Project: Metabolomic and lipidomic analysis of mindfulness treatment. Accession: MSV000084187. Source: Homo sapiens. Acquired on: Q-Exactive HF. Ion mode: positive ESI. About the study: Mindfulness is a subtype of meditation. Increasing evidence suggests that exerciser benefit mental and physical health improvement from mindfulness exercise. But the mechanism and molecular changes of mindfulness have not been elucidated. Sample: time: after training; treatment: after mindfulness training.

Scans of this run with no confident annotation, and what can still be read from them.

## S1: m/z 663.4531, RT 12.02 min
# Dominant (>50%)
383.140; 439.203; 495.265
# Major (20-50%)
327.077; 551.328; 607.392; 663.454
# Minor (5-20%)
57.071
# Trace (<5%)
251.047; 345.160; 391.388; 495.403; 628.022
Losses from the precursor: C4H8 to 607.392. By mass alone: 57.071 C4H9+. No confident formula. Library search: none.

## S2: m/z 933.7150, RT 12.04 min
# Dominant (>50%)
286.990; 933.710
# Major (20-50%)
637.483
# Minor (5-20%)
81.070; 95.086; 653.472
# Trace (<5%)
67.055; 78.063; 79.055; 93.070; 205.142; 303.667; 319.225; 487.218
By mass alone: 95.086 C7H11+, 93.070 C7H9+, 81.070 C6H9+, 67.055 C5H7+. No confident formula. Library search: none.

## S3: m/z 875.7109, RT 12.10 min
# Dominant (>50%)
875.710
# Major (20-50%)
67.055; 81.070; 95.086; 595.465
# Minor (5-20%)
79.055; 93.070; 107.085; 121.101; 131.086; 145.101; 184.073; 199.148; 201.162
By mass alone: 131.086 C10H11+, 107.085 C8H11+, 95.086 C7H11+, 93.070 C7H9+, 81.070 C6H9+, 79.055 C6H7+, 67.055 C5H7+. No confident formula. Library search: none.

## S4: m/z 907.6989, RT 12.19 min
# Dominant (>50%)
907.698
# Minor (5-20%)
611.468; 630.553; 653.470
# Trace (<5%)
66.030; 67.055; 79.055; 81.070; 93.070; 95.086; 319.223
By mass alone: 95.086 C7H11+, 93.070 C7H9+, 81.070 C6H9+, 79.055 C6H7+, 67.055 C5H7+. No confident formula. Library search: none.

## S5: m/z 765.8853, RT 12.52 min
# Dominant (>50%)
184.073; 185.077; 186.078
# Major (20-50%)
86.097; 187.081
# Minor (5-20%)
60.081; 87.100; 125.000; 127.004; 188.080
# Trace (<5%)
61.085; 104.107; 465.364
By mass alone: 86.097 C5H12N+, 60.081 C3H10N+. No confident formula. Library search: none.

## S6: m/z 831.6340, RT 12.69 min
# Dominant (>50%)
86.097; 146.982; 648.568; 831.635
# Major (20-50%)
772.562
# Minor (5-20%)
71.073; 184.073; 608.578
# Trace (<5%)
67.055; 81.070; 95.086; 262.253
Ion formula C47H89N2NaO6P+; adduct and structure open. Likely class: Sphingolipids.
Annotated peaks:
81.070 C6H9+
86.097 C5H12N+
146.982 C2H5NaO4P+
772.562 C44H80NNaO6P+
831.635 C47H89N2NaO6P+ (precursor)

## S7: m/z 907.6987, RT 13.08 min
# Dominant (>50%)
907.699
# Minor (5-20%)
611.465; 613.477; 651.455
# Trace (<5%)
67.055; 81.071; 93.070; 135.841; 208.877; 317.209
By mass alone: 93.070 C7H9+, 81.071 C6H9+, 67.055 C5H7+. No confident formula. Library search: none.

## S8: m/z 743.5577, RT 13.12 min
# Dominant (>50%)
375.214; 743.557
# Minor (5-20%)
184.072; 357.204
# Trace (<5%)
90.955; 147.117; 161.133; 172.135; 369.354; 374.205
Formula candidates: C47H76NaO5+ 0.10. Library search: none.

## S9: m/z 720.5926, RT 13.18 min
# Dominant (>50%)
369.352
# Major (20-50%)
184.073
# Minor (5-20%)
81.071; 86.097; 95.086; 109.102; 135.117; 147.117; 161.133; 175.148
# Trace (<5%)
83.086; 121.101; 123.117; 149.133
Formula candidates: C47H78NO4+ 0.72; C40H83NO7P+ 0.11. Under C47H78NO4+: assigned ions: 369.352 C27H45+, 175.148 C13H19+, 161.133 C12H17+, 149.133 C11H17+, 147.117 C11H15+, 135.117 C10H15+, 123.117 C9H15+, 121.101 C9H13+, 109.102 C8H13+, 95.086 C7H11+, 83.086 C6H11+, 81.071 C6H9+. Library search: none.

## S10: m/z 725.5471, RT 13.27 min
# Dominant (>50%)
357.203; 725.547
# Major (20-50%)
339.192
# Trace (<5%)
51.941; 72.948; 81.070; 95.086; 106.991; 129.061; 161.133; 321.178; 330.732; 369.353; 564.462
By mass alone: 95.086 C7H11+, 81.070 C6H9+. No confident formula. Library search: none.

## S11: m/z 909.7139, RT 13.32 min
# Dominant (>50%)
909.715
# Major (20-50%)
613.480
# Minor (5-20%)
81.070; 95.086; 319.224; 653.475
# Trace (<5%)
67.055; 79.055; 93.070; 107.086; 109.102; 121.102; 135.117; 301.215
Ion formula probably C55H98NaO8+.
Annotated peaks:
67.055 C5H7+
79.055 C6H7+
81.070 C6H9+
93.070 C7H9+
95.086 C7H11+
107.086 C8H11+
109.102 C8H13+
121.102 C9H13+
135.117 C10H15+
301.215 C18H30NaO2+
613.480 C37H66NaO5+
653.475 C39H66NaO6+
909.715 C55H98NaO8+ (precursor)

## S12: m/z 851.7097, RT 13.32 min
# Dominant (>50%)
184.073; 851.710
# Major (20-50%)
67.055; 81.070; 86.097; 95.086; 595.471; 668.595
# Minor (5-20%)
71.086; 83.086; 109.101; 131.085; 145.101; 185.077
By mass alone: 145.101 C11H13+, 131.085 C10H11+, 109.101 C8H13+, 95.086 C7H11+, 86.097 C5H12N+, 83.086 C6H11+, 81.070 C6H9+, 71.086 C5H11+, 67.055 C5H7+. No confident formula. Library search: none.

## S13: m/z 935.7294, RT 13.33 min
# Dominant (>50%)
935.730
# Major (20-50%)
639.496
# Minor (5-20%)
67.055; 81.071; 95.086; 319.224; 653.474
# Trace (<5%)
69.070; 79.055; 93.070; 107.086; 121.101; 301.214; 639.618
C57H100NaO8+; most likely C57H100O8 as [M+Na]+. No structure assigned.
Annotated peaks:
67.055 C5H7+
69.070 C5H9+
79.055 C6H7+
81.071 C6H9+
93.070 C7H9+
95.086 C7H11+
107.086 C8H11+
121.101 C9H13+
301.214 C18H30NaO2+
639.496 C39H68NaO5+
653.474 C39H66NaO6+
935.730 C57H100NaO8+ (precursor)

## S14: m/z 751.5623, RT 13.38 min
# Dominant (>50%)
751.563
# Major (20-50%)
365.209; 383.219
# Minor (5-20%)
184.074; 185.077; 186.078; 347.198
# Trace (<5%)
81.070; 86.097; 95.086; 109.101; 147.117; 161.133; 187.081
Ion formula probably C42H81NaO7P+. This ion alone may not settle the call.
Annotated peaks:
81.070 C6H9+
95.086 C7H11+
109.101 C8H13+
147.117 C11H15+
184.074 C9H12O4+•
751.563 C42H81NaO7P+ (precursor)

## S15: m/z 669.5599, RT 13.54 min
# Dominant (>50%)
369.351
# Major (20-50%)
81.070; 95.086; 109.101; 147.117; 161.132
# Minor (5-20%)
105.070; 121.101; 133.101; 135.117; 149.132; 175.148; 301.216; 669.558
Ion formula probably C47H73O2+. This ion alone may not settle the call.
Annotated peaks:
81.070 C6H9+
95.086 C7H11+
105.070 C8H9+
109.101 C8H13+
121.101 C9H13+
133.101 C10H13+
135.117 C10H15+
147.117 C11H15+
149.132 C11H17+
161.132 C12H17+
175.148 C13H19+
301.216 C20H29O2+
369.351 C27H45+
669.558 C47H73O2+ (precursor)

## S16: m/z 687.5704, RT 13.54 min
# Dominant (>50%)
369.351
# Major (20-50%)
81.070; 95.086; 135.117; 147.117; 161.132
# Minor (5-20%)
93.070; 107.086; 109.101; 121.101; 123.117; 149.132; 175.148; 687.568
A weak lead: CE 20:5;O, C47H74O3, [M+H]+.
Annotated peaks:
81.070 C6H9+
93.070 C7H9+
95.086 C7H11+
107.086 C8H11+
109.101 C8H13+
121.101 C9H13+
123.117 C9H15+
135.117 C10H15+
147.117 C11H15+
149.132 C11H17+
161.132 C12H17+
175.148 C13H19+
369.351 C27H45+
687.568 C47H75O3+ (precursor)

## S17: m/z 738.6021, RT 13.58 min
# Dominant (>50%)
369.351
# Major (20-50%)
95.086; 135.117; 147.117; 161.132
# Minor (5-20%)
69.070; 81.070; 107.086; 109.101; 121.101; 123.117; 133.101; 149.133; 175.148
Ion formula probably C47H80NO5+.
Annotated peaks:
69.070 C5H9+
81.070 C6H9+
95.086 C7H11+
107.086 C8H11+
109.101 C8H13+
121.101 C9H13+
123.117 C9H15+
133.101 C10H13+
135.117 C10H15+
147.117 C11H15+
149.133 C11H17+
161.132 C12H17+
175.148 C13H19+
369.351 C27H45+
Ranked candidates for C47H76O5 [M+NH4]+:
CCCCCC(O)C=CC1C(O)CC(=O)C1CC=CCCCC(=O)OC1CCC2(C)C(=CCC3C2CCC2(C)C(C(C)CCCC(C)C)CCC32)C1: 0.17
none of these: 0.83

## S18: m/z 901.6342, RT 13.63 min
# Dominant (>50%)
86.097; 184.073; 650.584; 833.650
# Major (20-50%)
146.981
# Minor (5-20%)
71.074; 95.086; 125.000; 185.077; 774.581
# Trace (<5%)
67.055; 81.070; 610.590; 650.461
By mass alone: 95.086 C7H11+, 86.097 C5H12N+. No confident formula. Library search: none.

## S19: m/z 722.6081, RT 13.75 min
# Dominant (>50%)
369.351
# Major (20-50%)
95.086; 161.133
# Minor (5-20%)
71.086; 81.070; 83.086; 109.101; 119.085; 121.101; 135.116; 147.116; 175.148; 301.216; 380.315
By mass alone: 161.133 C12H17+, 121.101 C9H13+, 119.085 C9H11+, 109.101 C8H13+, 95.086 C7H11+, 83.086 C6H11+, 81.070 C6H9+, 71.086 C5H11+. No confident formula. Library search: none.

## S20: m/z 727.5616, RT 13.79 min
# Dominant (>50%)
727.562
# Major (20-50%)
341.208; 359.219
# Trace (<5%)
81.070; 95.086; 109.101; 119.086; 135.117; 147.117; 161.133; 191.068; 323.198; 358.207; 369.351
Ion formula probably C47H76NaO4+.
Annotated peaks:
81.070 C6H9+
95.086 C7H11+
109.101 C8H13+
119.086 C9H11+
147.117 C11H15+
161.133 C12H17+
191.068 C9H12NaO3+
323.198 C20H28NaO2+
341.208 C20H30NaO3+
727.562 C47H76NaO4+ (precursor)

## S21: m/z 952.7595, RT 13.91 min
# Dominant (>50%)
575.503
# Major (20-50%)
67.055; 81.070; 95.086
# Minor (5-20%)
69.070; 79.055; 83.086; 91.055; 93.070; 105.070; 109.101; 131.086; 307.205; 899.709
By mass alone: 131.086 C10H11+, 109.101 C8H13+, 105.070 C8H9+, 95.086 C7H11+, 93.070 C7H9+, 91.055 C7H7+, 83.086 C6H11+, 81.070 C6H9+, 79.055 C6H7+, 69.070 C5H9+, 67.055 C5H7+. No confident formula. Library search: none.

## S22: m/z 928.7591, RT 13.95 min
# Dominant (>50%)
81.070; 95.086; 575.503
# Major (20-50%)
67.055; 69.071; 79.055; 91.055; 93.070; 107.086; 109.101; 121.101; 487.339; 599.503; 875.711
Ion formula probably C57H102NO8+.
Annotated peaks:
67.055 C5H7+
69.071 C5H9+
79.055 C6H7+
81.070 C6H9+
91.055 C7H7+
93.070 C7H9+
95.086 C7H11+
107.086 C8H11+
109.101 C8H13+
121.101 C9H13+
487.339 C37H43+
575.503 C37H67O4+
599.503 C39H67O4+

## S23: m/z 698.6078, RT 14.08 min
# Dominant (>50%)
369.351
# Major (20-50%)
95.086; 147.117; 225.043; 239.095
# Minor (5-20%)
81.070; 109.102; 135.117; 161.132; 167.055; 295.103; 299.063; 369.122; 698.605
C45H80NO4+; most likely C45H76O4 as [M+NH4]+. No structure assigned.
Annotated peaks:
81.070 C6H9+
95.086 C7H11+
109.102 C8H13+
135.117 C10H15+
147.117 C11H15+
161.132 C12H17+
369.351 C27H45+
698.605 C45H80NO4+ (precursor)

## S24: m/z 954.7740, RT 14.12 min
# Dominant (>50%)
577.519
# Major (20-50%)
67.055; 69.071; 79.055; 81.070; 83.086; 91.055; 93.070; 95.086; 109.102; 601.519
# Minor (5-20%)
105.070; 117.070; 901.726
By mass alone: 117.070 C9H9+, 109.102 C8H13+, 105.070 C8H9+, 95.086 C7H11+, 93.070 C7H9+, 91.055 C7H7+, 83.086 C6H11+, 81.070 C6H9+, 79.055 C6H7+, 69.071 C5H9+, 67.055 C5H7+. No confident formula. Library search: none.

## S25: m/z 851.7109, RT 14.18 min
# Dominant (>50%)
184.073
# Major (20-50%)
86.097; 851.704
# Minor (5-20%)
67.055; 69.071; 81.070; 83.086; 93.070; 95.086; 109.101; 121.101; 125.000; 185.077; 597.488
By mass alone: 121.101 C9H13+, 109.101 C8H13+, 95.086 C7H11+, 93.070 C7H9+, 86.097 C5H12N+, 83.086 C6H11+, 81.070 C6H9+, 69.071 C5H9+, 67.055 C5H7+. No confident formula. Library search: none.

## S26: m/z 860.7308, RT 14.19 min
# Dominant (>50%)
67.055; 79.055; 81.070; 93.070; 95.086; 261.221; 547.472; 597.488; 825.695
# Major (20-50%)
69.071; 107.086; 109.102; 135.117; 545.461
Losses from the precursor: H2O + NH3 to 825.695. By mass alone: 135.117 C10H15+, 109.102 C8H13+, 107.086 C8H11+, 95.086 C7H11+, 93.070 C7H9+, 81.070 C6H9+, 79.055 C6H7+, 69.071 C5H9+, 67.055 C5H7+. No confident formula. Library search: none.

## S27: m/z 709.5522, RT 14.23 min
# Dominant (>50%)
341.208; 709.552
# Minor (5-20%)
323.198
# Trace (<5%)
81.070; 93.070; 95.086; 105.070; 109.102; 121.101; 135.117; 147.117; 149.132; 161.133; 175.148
Formula candidates: C42H78O6P+ 0.71. If right, neutral C42H77O6P, [M+H]+. Under C42H78O6P+: assigned ions: 341.208 C15H34O6P+, 323.198 C15H32O5P+, 161.133 C12H17+, 147.117 C11H15+, 135.117 C10H15+, 109.102 C8H13+, 95.086 C7H11+, 81.070 C6H9+. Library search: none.

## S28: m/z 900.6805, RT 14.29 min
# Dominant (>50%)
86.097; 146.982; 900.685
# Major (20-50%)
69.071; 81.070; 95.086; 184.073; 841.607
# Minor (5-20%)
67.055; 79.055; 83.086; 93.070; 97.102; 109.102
Probably PC O-44:5, C52H96NO7P, as [M+Na]+. This ion alone may not settle the call.
Annotated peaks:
67.055 C5H7+
69.071 C5H9+
79.055 C6H7+
81.070 C6H9+
83.086 C6H11+
86.097 C5H12N+
93.070 C7H9+
95.086 C7H11+
97.102 C7H13+
109.102 C8H13+
146.982 C2H5NaO4P+
841.607 C49H87NaO7P+

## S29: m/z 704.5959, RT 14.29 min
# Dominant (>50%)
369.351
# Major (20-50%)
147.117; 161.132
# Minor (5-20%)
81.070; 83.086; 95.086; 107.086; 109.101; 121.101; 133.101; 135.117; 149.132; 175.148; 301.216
A weak lead: CE 20:5;O, C47H74O3, [M+NH4]+.
Annotated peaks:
81.070 C6H9+
83.086 C6H11+
95.086 C7H11+
107.086 C8H11+
109.101 C8H13+
121.101 C9H13+
133.101 C10H13+
135.117 C10H15+
147.117 C11H15+
149.132 C11H17+
161.132 C12H17+
175.148 C13H19+
301.216 C20H29O2+
369.351 C27H45+
